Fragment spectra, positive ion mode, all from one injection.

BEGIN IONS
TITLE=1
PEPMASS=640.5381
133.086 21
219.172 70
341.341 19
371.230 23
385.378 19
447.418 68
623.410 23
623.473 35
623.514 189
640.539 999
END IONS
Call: Tentative composition C34H74NO9+. The call may need more than this one scan. Eluted at 4.3 min.

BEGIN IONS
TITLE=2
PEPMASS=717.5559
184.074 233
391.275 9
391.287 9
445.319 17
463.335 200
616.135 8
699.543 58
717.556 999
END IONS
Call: Neutral losses: H2O to 699.543. Ranked ion formulas (unconfirmed): C39H78N2O7P+ (90% of fragment height). The first would be C39H77N2O7P as [M+H]+. Assuming C39H78N2O7P+: main product ions: 699.543 C39H76N2O6P+, 445.319 C23H46N2O4P+, 184.074 C5H15NO4P+. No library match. Eluted at 4.3 min.

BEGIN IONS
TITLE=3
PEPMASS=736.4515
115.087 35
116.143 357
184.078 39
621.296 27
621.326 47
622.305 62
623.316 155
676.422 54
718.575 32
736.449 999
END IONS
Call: Small ions: 116.143 C7H18N+, 115.087 C5H11N2O+. No formula scored well. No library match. Eluted at 4.7 min.

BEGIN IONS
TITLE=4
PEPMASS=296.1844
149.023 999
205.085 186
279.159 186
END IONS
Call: [M+NH4]+ of C16H22O4; probably Dibutyl phthalate, CCCCOC(=O)c1ccccc1C(=O)OCCCC or a near isomer. Likely class: Benzene and substituted derivatives. Eluted at 5.1 min.
Peaks:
- m/z 279.159 C16H23O4+
- m/z 149.023 C8H5O3+
Chance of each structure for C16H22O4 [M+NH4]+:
- 0.45 Dibutyl phthalate, CCCCOC(=O)c1ccccc1C(=O)OCCCC
- 0.03 Diisobutyl phthalate, CC(C)COC(=O)c1ccccc1C(=O)OCC(C)C
- 0.52 something else

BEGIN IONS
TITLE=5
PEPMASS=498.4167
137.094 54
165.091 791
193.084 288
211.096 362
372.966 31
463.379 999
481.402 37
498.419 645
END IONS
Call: Neutral losses: H2O + NH3 to 463.379. Ranked ion formulas (unconfirmed): C29H56NO5+ (64% of fragment height). Assuming C29H56NO5+: assigned ions: 463.379 C29H51O4+, 211.096 C11H15O4+, 193.084 C11H13O3+, 165.091 C10H13O2+. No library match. Eluted at 5.4 min.

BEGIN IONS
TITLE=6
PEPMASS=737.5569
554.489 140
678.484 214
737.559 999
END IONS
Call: Ion C40H79N2NaO6P+, likely [M+Na]+ of C40H79N2O6P; structure open. Eluted at 5.7 min.
Peaks:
- m/z 737.559 precursor
- m/z 678.484 C37H70NNaO6P+

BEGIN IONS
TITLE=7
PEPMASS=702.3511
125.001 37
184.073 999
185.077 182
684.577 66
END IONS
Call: Ranked ion formulas (unconfirmed): C41H47F3N3O4+ (80% of fragment height). The first would be C41H46F3N3O4 as [M+H]+. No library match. Eluted at 5.8 min.

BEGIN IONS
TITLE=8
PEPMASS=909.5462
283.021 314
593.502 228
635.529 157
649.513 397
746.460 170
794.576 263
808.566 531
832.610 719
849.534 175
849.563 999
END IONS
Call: Ion C47H83NaO13P+, likely [M+Na]+ of C47H83O13P; structure open. A better scan would help confirm this. Eluted at 6.0 min.

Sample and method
Species: Homo sapiens
Study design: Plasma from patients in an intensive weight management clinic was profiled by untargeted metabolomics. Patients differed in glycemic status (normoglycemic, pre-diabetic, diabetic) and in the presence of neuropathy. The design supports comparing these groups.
Run details: material: plasma; clinical group: Pre-diabetic; neuropathy: Neuropathy; method: reversed-phase LC-MS QTOF positive mode
Study: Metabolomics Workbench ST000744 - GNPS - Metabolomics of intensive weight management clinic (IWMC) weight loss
Tags: Metabolomics Workbench, ST000744, MS analysis
MassIVE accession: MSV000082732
